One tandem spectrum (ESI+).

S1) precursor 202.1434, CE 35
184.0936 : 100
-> Ion formula probably C10H20NO3+. Much of the strong signal is not assigned to this ion. Retention 2888 s.

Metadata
MS platform: LTQ-FT (Thermo Fisher Scientific)
Sample: blank injection
Title: LC-MS analysis of parsley
